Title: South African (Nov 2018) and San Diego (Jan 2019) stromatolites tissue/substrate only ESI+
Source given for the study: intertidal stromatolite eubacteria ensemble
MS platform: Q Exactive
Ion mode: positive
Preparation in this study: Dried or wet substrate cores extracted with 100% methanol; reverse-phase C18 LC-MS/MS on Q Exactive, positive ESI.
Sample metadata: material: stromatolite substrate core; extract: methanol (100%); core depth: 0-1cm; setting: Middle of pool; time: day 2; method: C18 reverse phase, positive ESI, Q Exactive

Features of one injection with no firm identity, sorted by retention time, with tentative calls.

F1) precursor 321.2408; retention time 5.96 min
DOMINANT (> 50 %): m/z 321.241 [C20H33O3+ precursor]
INTERMEDIATE (10–50 %): m/z 289.217 [C19H29O2+ loss of CH4O],165.127 [C11H17O+ loss of C9H16O2],109.065 [C7H9O+]
MINOR (≤ 10 %): m/z 265.180 [C16H25O3+ loss of C4H8],261.222 [C18H29O+ loss of C2H4O2],221.154 [C14H21O2+ loss of C6H12O],215.144,163.112 [C11H15O+ loss of C9H18O2],159.117 [C12H15+ loss of C8H18O3],147.117 [C11H15+ loss of C9H18O3],145.101 [C11H13+ loss of C9H20O3],131.085 [C10H11+ loss of C10H22O3],121.101 [C9H13+],119.086 [C9H11+],109.101 [C8H13+],107.085 [C8H11+],105.070 [C8H9+],97.065 [C6H9O+],95.085 [C7H11+],93.070 [C7H9+],81.070 [C6H9+],79.054 [C6H7+],75.932
ID: C20H33O3+; most likely C20H32O3 as [M+H]+. No structure assigned.

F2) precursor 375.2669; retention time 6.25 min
DOMINANT (> 50 %): m/z 157.101 [C12H13+],145.101 [C11H13+],133.101 [C10H13+],121.101 [C9H13+],119.086 [C9H11+],107.086 [C8H11+],105.070 [C8H9+],95.086 [C7H11+],93.070 [C7H9+],81.070 [C6H9+]
INTERMEDIATE (10–50 %): m/z 357.240,221.134,209.134 [C16H17+ loss of C11H18O],197.132 [C15H17+ loss of C12H18O],187.148 [C14H19+ loss of C13H16O],185.133 [C14H17+ loss of C13H18O],183.116,173.132 [C13H17+],171.117 [C13H15+],169.101 [C13H13+],159.117 [C12H15+],155.086 [C12H11+],147.117 [C11H15+],143.086 [C11H11+],142.078 [C11H10+•],135.117 [C10H15+],131.100,131.086 [C10H11+],129.071 [C10H9+],117.070 [C9H9+],109.101 [C8H13+],95.049 [C6H7O+],91.054 [C7H7+],79.054 [C6H7+]
ID: Best ion formula, uncertain: C27H35O+.
Chance of each structure: 3-hydroxy-10'-apo-alpha-carotenal, CC(C=CC=O)=CC=CC=C(C)C=CC=C(C)C=CC1C(C)=CC(O)CC1(C)C as [M+H-H2O]+, p=13%; CC(C=CC=O)=CC=CC=C(C)C=CC=C(C)C=CC1C(C)=CC=CC1(C)C as [M+H]+ (in silico), p=9%; something else, p=78%

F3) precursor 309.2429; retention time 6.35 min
DOMINANT (> 50 %): m/z 179.143 [C12H19O+ loss of C7H14O2]
INTERMEDIATE (10–50 %): m/z 277.216 [C18H29O2+ loss of CH4O],151.111 [C10H15O+ loss of C9H18O2],149.133 [C11H17+ loss of C8H16O3],135.117 [C10H15+ loss of C9H18O3],133.101 [C10H13+ loss of C9H20O3],121.101 [C9H13+ loss of C10H20O3],107.086 [C8H11+],99.080 [C6H11O+],95.086 [C7H11+],93.070 [C7H9+],81.070 [C6H9+],79.054 [C6H7+]
MINOR (≤ 10 %): m/z 259.204,235.167,175.149 [C13H19+ loss of C6H14O3],163.112 [C11H15O+ loss of C8H18O2],161.132 [C12H17+ loss of C7H16O3],147.154,147.117 [C11H15+ loss of C8H18O3],145.102 [C11H13+ loss of C8H20O3],143.086 [C11H11+ loss of C8H22O3],137.096 [C9H13O+ loss of C10H20O2],125.097,119.086 [C9H11+ loss of C10H22O3],109.101 [C8H13+],107.049 [C7H7O+],105.070 [C8H9+],97.065 [C6H9O+],95.049 [C6H7O+],91.054 [C7H7+],85.065 [C5H9O+],83.085 [C6H11+]
ID: A weak lead: FA 18:3;O methyl ester, C19H32O3, [M+H]+.

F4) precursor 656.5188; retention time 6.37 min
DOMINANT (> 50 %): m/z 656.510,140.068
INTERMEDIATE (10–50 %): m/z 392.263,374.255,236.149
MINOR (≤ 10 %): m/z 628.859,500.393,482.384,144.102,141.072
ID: By mass alone: 144.102 C7H14NO2+. Tentative formulas, best first: C34H71N3NaO7+, score 0.11. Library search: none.

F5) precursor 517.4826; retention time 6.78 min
DOMINANT (> 50 %): m/z 109.101 [C8H13+],95.086 [C7H11+],81.070 [C6H9+]
INTERMEDIATE (10–50 %): m/z 464.453,446.444,428.433,137.133 [C10H17+],135.117 [C10H15+],123.117 [C9H15+],121.101 [C9H13+],111.117 [C8H15+],110.105,97.101 [C7H13+],96.089,83.086 [C6H11+],82.073
MINOR (≤ 10 %): m/z 482.468,278.912,179.179 [C13H23+],179.116,165.975,165.165,150.136,149.133 [C11H17+],138.136,136.120,125.133 [C9H17+],125.097,124.120,122.105,107.085 [C8H11+],98.104,93.070 [C7H9+],84.089,79.054 [C6H7+],79.023
ID: Best ion formula, uncertain: C31H65O5+.

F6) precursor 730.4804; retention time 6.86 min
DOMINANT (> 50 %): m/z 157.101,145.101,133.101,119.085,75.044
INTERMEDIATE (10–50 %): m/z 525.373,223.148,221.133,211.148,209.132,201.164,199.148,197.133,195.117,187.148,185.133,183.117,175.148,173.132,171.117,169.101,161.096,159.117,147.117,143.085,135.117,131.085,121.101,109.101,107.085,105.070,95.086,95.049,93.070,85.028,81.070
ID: By mass alone: 173.132 C13H17+, 171.117 C13H15+, 169.101 C13H13+, 159.117 C12H15+, 157.101 C12H13+, 147.117 C11H15+, 145.101 C11H13+, 143.085 C11H11+, 135.117 C10H15+, 133.101 C10H13+, 131.085 C10H11+, 121.101 C9H13+, 119.085 C9H11+, 109.101 C8H13+, 107.085 C8H11+, 105.070 C8H9+, 95.086 C7H11+, 95.049 C6H7O+, 93.070 C7H9+, 85.028 C4H5O2+, 81.070 C6H9+, 75.044 C3H7O2+. Tentative formulas, best first: C42H69NO7P+, score 0.35. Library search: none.

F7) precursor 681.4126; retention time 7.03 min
DOMINANT (> 50 %): m/z 681.412 [C42H58NaO6+ precursor]
INTERMEDIATE (10–50 %): m/z 603.381 [C40H52NaO3+ loss of C2H6O3],527.317 [C35H43O4+ loss of C7H15NaO2]
MINOR (≤ 10 %): m/z 594.446,516.091,507.379,457.073,109.102 [C8H13+]
ID: Best ion formula, uncertain: C42H58NaO6+.
Chance of each structure for C42H58O6 [M+Na]+: Fucoxanthin, CC(=O)OC1CC(C)(C)C(=C=CC(C)=CC=CC(C)=CC=CC=C(C)C=CC=C(C)C(=O)CC23OC2(C)CC(O)CC3(C)C)C(C)(O)C1, p=30%; something else, p=70%

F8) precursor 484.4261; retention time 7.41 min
DOMINANT (> 50 %): m/z 76.051
INTERMEDIATE (10–50 %): m/z 484.429 [C31H54N3O+ precursor],121.101 [C9H13+],109.101 [C8H13+],107.085 [C8H11+],95.086 [C7H11+],93.070 [C7H9+],81.070 [C6H9+]
MINOR (≤ 10 %): m/z 373.006,135.117 [C10H15+],133.101 [C10H13+],119.085 [C9H11+],90.081
ID: C31H54N3O+; most likely C31H53N3O as [M+H]+. No structure assigned. Likely class: Prenol lipids.

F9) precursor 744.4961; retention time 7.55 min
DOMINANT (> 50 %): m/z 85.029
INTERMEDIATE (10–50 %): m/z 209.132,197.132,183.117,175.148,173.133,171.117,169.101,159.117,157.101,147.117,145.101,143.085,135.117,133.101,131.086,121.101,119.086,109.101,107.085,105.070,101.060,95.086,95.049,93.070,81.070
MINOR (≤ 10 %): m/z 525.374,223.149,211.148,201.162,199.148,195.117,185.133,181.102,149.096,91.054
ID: By mass alone: 173.133 C13H17+, 171.117 C13H15+, 169.101 C13H13+, 159.117 C12H15+, 157.101 C12H13+, 149.096 C10H13O+, 147.117 C11H15+, 145.101 C11H13+, 143.085 C11H11+, 135.117 C10H15+, 133.101 C10H13+, 131.086 C10H11+, 121.101 C9H13+, 119.086 C9H11+, 109.101 C8H13+, 107.085 C8H11+, 105.070 C8H9+, 101.060 C5H9O2+, 95.086 C7H11+, 95.049 C6H7O+, 93.070 C7H9+, 91.054 C7H7+, 85.029 C4H5O2+, 81.070 C6H9+. Tentative formulas, best first: C43H71NO7P+, score 0.38. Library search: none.

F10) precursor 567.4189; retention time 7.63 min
DOMINANT (> 50 %): m/z 145.101 [C11H13+],133.101 [C10H13+],119.086 [C9H11+],107.086 [C8H11+],93.070 [C7H9+]
INTERMEDIATE (10–50 %): m/z 223.149 [C17H19+],221.132 [C17H17+],211.147 [C16H19+],209.133 [C16H17+],207.116,201.163,199.149 [C15H19+],197.132 [C15H17+],195.117 [C15H15+],193.101 [C15H13+],185.132 [C14H17+],183.117 [C14H15+],175.148 [C13H19+],173.132 [C13H17+],171.117 [C13H15+],169.102 [C13H13+],159.117 [C12H15+],157.102 [C12H13+],147.117 [C11H15+],143.085 [C11H11+],137.096 [C9H13O+],135.117 [C10H15+],131.086 [C10H11+],121.101 [C9H13+],109.101 [C8H13+],105.070 [C8H9+],95.085 [C7H11+],91.054 [C7H7+],81.070 [C6H9+],79.054 [C6H7+]
MINOR (≤ 10 %): m/z 117.070 [C9H9+]
ID: C40H55O2+; most likely C40H54O2 as [M+H]+. No structure assigned. Likely class: Prenol lipids.
Chance of each structure for C40H54O2 [M+H]+: Diatoxanthin, CC(C#CC1=C(C)CC(O)CC1(C)C)=CC=CC(C)=CC=CC=C(C)C=CC=C(C)C=CC1=C(C)CC(O)CC1(C)C, p=11%; something else, p=89%

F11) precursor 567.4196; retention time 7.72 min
DOMINANT (> 50 %): m/z 145.101 [C11H13+],133.101 [C10H13+],119.086 [C9H11+],107.086 [C8H11+],93.070 [C7H9+]
INTERMEDIATE (10–50 %): m/z 211.148 [C16H19+],209.133 [C16H17+],201.164 [C15H21+],199.149 [C15H19+],197.132 [C15H17+],195.116 [C15H15+],187.148 [C14H19+],185.133 [C14H17+],175.148 [C13H19+],173.133 [C13H17+],171.117 [C13H15+],169.102 [C13H13+],161.132 [C12H17+],159.117 [C12H15+],157.101 [C12H13+],147.117 [C11H15+],143.086 [C11H11+],135.117 [C10H15+],131.086 [C10H11+],121.101 [C9H13+],117.070 [C9H9+],109.101 [C8H13+],105.070 [C8H9+],95.086 [C7H11+],91.054 [C7H7+],81.070 [C6H9+],79.055 [C6H7+]
MINOR (≤ 10 %): m/z 181.101 [C14H13+],163.112 [C11H15O+],130.078,83.085 [C6H11+]
ID: C40H55O2+; most likely C40H54O2 as [M+H]+. No structure assigned. Likely class: Prenol lipids.
Chance of each structure for C40H54O2 [M+H]+: Diatoxanthin, CC(C#CC1=C(C)CC(O)CC1(C)C)=CC=CC(C)=CC=CC=C(C)C=CC=C(C)C=CC1=C(C)CC(O)CC1(C)C, p=11%; something else, p=89%

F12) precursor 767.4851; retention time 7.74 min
DOMINANT (> 50 %): m/z 201.073 [C7H14NaO5+]
INTERMEDIATE (10–50 %): m/z 767.488 [C47H68NaO7+ precursor],589.402 [C40H54NaO2+ loss of C7H14O5]
MINOR (≤ 10 %): m/z 608.114,528.616,353.880,171.117 [C13H15+],145.102 [C11H13+],143.086 [C11H11+],133.101 [C10H13+],119.086 [C9H11+],109.101 [C8H13+],108.077,107.086 [C8H11+],93.070 [C7H9+],78.899
ID: C47H68NaO7+; most likely C47H68O7 as [M+Na]+. No structure assigned. Likely class: Prenol lipids.

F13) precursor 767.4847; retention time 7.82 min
DOMINANT (> 50 %): m/z 201.073 [C7H14NaO5+]
INTERMEDIATE (10–50 %): m/z 767.481 [C47H68NaO7+ precursor],589.402 [C40H54NaO2+ loss of C7H14O5]
MINOR (≤ 10 %): m/z 618.744,570.915,551.272,483.327 [C34H43O2+],281.222,205.878,157.103,119.085 [C9H11+],116.102,109.102 [C8H13+]
ID: C47H68NaO7+; most likely C47H68O7 as [M+Na]+. No structure assigned. A better scan would help confirm this.

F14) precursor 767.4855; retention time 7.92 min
DOMINANT (> 50 %): m/z 201.073 [C7H14NaO5+]
INTERMEDIATE (10–50 %): m/z 767.487 [C47H68NaO7+ precursor],589.403 [C40H54NaO2+ loss of C7H14O5]
MINOR (≤ 10 %): m/z 634.604,634.502,592.750,456.149,300.822,209.130,165.899,145.102 [C11H13+],133.101 [C10H13+],119.086 [C9H11+],78.103
ID: C47H68NaO7+; most likely C47H68O7 as [M+Na]+. No structure assigned. A better scan would help confirm this.

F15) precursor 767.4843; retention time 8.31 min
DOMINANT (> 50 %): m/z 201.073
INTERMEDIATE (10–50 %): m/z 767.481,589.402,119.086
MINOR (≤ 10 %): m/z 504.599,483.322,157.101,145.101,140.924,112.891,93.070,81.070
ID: By mass alone: 157.101 C12H13+, 145.101 C11H13+, 119.086 C9H11+. No formula scored well. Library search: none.
